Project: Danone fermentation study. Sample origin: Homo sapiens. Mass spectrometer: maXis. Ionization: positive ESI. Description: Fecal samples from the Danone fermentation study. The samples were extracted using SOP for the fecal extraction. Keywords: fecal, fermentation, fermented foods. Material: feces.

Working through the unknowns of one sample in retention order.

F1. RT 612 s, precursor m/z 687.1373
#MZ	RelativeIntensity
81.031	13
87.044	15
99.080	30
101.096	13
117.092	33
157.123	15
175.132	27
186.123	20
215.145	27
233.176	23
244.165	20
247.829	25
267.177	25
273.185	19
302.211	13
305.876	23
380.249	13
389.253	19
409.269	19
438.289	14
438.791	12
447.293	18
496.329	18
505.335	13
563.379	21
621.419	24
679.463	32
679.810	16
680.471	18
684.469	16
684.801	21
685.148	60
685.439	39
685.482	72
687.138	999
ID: Low-mass fragments fit 157.123 C9H17O2+, 117.092 C6H13O2+, 101.096 C6H13O+, 99.080 C6H11O+, 87.044 C4H7O2+. No confident formula. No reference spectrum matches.

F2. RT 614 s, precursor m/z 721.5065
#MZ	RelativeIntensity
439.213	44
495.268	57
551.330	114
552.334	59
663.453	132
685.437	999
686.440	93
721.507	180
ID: Best ion formula, uncertain: C44H70N2O4P+. This ion alone may not settle the call. Much of the strong signal is not assigned to this ion.

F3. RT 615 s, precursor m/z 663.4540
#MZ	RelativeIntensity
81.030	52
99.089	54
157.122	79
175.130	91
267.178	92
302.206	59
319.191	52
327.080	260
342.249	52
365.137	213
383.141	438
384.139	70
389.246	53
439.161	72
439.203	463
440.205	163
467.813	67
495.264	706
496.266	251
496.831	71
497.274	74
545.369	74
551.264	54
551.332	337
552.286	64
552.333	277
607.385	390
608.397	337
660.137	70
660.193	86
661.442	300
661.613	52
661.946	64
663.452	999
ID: [M+H]+ of C42H63O4P, probably Tris(2,4-di-tert-butylphenyl)phosphate, CC(C)(C)c1ccc(OP(=O)(Oc2ccc(C(C)(C)C)cc2C(C)(C)C)Oc2ccc(C(C)(C)C)cc2C(C)(C)C)c(C(C)(C)C)c1.

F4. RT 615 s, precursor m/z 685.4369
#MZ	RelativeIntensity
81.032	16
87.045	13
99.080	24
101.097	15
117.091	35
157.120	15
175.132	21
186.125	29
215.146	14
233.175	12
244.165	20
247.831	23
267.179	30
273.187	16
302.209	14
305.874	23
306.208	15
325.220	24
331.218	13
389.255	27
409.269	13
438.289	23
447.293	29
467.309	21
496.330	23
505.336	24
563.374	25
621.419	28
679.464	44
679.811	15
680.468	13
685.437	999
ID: Best ion formula, uncertain: C42H63NaO4P+. This ion alone may not settle the call.

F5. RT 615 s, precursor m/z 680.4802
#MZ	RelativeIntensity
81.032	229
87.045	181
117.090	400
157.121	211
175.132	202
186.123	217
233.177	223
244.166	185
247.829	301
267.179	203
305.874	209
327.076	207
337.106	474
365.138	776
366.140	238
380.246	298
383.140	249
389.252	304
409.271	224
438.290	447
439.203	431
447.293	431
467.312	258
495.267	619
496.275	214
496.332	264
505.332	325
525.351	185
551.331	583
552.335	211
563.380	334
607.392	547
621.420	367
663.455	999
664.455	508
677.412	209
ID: Best ion formula, uncertain: C42H67NO4P+. A better scan would help confirm this.

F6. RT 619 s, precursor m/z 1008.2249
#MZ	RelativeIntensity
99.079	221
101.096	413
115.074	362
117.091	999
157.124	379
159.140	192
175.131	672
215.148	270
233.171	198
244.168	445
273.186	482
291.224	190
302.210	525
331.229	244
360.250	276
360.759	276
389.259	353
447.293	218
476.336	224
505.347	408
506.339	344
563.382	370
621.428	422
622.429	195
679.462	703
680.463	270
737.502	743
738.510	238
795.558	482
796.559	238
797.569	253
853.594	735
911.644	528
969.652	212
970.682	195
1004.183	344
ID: Low-mass fragments fit 117.091 C6H13O2+, 101.096 C6H13O+. No confident formula. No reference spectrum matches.

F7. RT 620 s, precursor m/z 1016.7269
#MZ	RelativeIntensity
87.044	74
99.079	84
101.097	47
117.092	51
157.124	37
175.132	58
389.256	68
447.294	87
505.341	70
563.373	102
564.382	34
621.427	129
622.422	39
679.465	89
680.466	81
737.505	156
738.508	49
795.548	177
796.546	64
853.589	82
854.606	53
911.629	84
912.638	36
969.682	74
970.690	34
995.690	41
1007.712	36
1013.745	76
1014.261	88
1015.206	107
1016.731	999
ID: Low-mass fragments fit 117.092 C6H13O2+, 101.097 C6H13O+, 87.044 C4H7O2+. No confident formula. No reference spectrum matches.

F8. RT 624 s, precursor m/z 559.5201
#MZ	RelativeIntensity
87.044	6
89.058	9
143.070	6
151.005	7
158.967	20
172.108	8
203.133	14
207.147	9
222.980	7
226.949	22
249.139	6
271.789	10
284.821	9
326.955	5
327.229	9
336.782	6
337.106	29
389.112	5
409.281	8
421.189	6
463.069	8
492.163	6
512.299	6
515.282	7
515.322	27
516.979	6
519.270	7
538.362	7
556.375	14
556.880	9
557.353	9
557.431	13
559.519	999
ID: Ion formula C34H68N2NaO2+; adduct and structure open. This ion alone may not settle the call.

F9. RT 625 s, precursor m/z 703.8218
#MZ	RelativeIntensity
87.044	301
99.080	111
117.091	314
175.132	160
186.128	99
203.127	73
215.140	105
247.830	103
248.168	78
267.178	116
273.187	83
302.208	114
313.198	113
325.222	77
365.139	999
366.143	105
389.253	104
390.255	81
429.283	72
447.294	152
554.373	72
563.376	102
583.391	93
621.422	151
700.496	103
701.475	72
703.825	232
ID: Low-mass fragments fit 117.091 C6H13O2+, 99.080 C6H11O+, 87.044 C4H7O2+. No confident formula. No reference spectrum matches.

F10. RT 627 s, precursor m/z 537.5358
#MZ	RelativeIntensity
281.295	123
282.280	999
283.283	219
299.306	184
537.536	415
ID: Tentatively N-[2-(hexadecanoylamino)ethyl]hexadecanamide, CCCCCCCCCCCCCCCC(=O)NCCNC(=O)CCCCCCCCCCCCCCC or a related isomer (C34H68N2O2, [M+H]+).
Candidates for C34H68N2O2 [M+H]+, with the chance of each: N-[2-(hexadecanoylamino)ethyl]hexadecanamide, CCCCCCCCCCCCCCCC(=O)NCCNC(=O)CCCCCCCCCCCCCCC (0.68); other (0.32)
Peak formulas, by exact mass: 537.536 precursor; 299.306 C18H39N2O+; 282.280 C18H36NO+; 281.295 C18H37N2+

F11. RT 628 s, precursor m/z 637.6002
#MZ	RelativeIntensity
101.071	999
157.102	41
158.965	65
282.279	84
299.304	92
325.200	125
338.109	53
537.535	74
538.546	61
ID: Likely inorganic or metal-containing ion. A better scan would help confirm this.

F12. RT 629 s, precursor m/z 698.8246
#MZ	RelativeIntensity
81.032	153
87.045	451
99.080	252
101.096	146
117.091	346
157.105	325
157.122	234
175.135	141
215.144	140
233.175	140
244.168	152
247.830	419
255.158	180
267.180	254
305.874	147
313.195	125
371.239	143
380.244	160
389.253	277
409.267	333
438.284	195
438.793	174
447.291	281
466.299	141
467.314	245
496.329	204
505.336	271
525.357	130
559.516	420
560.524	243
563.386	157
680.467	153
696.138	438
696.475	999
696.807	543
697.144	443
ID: Low-mass fragments fit 157.122 C9H17O2+, 117.091 C6H13O2+, 101.096 C6H13O+. No confident formula. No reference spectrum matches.

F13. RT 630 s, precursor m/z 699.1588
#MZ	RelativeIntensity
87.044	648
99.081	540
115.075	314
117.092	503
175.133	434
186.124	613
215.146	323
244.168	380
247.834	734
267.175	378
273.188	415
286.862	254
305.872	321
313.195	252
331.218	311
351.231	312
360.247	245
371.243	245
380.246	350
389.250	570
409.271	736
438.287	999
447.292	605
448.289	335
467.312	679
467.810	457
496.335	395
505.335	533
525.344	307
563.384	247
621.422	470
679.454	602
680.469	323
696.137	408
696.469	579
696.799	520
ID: Low-mass fragments fit 115.075 C6H11O2+, 99.081 C6H11O+, 87.044 C4H7O2+. No confident formula. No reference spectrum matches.

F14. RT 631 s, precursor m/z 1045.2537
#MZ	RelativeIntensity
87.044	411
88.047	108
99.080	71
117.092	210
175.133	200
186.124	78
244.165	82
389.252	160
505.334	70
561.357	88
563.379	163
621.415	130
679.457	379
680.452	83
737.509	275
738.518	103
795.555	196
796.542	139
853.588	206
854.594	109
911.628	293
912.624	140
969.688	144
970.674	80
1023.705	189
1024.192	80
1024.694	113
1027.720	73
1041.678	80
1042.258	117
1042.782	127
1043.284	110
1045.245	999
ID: Low-mass fragments fit 117.092 C6H13O2+, 87.044 C4H7O2+. No confident formula. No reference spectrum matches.

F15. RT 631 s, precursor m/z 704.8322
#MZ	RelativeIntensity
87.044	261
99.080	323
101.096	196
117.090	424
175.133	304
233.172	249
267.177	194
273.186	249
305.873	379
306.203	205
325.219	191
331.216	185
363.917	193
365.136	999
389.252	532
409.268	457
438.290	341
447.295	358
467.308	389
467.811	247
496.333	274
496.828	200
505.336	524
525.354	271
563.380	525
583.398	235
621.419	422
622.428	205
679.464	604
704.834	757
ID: Low-mass fragments fit 101.096 C6H13O+, 87.044 C4H7O2+. No confident formula. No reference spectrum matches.

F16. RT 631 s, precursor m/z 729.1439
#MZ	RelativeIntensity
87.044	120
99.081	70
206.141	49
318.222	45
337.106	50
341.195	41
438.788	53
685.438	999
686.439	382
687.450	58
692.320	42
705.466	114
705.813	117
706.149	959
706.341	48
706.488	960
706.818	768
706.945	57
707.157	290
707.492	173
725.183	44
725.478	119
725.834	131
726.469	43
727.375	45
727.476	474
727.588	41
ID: Low-mass fragments fit 99.081 C6H11O+, 87.044 C4H7O2+. No confident formula. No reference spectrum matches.
